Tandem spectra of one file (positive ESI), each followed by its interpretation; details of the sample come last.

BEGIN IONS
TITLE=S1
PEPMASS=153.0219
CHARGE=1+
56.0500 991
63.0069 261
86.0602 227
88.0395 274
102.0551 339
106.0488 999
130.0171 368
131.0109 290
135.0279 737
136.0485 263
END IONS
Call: Tentative composition C4H9O4S+. The call may need more than this one scan. Some main peaks are unassigned, so the spectrum may be mixed. RT 0.3 min.

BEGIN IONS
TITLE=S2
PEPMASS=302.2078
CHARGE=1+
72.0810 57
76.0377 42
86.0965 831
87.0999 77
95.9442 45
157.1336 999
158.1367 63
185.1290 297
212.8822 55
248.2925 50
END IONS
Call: Tentatively Ala-Ile-Val, CCC(C)C(NC(=O)C(C)N)C(=O)NC(C(=O)O)C(C)C or a related isomer (C14H27N3O4, [M+H]+). (p = 0.58). RT 2.2 min.
Assigned peaks: m/z 72.0810 C4H10N+ | m/z 86.0965 C5H12N+ | m/z 157.1336 C8H17N2O+ | m/z 185.1290 C9H17N2O2+
Candidates for C14H27N3O4 [M+H]+, with the chance of each: Ala-Ile-Val, CCC(C)C(NC(=O)C(C)N)C(=O)NC(C(=O)O)C(C)C: 0.58 | Ala-Leu-Val, CC(C)CC(NC(=O)C(C)N)C(=O)NC(C(=O)O)C(C)C: 0.06 | other: 0.36

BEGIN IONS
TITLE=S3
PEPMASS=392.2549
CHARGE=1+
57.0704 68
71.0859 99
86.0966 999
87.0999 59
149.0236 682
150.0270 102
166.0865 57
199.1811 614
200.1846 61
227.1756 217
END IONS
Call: Tentatively Leu-Leu-Phe, CC(C)CC(N)C(=O)NC(CC(C)C)C(=O)NC(Cc1ccccc1)C(=O)O or a related isomer (C21H33N3O4, [M+H]+). Likely class: Polypeptides. (p = 0.52). RT 3.1 min.
Assigned peaks: m/z 57.0704 C4H9+ | m/z 71.0859 C5H11+ | m/z 86.0966 C5H12N+ | m/z 149.0236 C8H5O3+ | m/z 166.0865 C9H12NO2+ | m/z 199.1811 C11H23N2O+ | m/z 227.1756 C12H23N2O2+
Candidates for C21H33N3O4 [M+H]+, with the chance of each: Leu-Leu-Phe, CC(C)CC(N)C(=O)NC(CC(C)C)C(=O)NC(Cc1ccccc1)C(=O)O: 0.23 | Leu-Ile-Phe, CCC(C)C(NC(=O)C(N)CC(C)C)C(=O)NC(Cc1ccccc1)C(=O)O: 0.10 | Ile-Leu-Phe, CCC(C)C(N)C(=O)NC(CC(C)C)C(=O)NC(Cc1ccccc1)C(=O)O: 0.06 | Ile-Ile-Phe, CCC(C)C(N)C(=O)NC(C(=O)NC(Cc1ccccc1)C(=O)O)C(C)CC: 0.06 | other: 0.55

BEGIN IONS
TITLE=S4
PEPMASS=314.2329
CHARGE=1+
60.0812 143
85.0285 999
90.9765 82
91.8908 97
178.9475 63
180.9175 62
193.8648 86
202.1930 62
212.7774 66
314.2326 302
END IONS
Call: Tentative composition C17H32NO4+. (p = 0.80). RT 3.9 min.
Assigned peaks: m/z 60.0812 C3H10N+ | m/z 85.0285 C4H5O2+ | m/z 314.2326 C17H32NO4+ (precursor)

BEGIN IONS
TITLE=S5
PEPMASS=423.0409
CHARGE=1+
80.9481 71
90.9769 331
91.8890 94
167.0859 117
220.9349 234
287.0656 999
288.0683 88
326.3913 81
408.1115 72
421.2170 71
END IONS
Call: Reads as inorganic or metal-containing ion. (p = 0.80). RT 4.3 min.
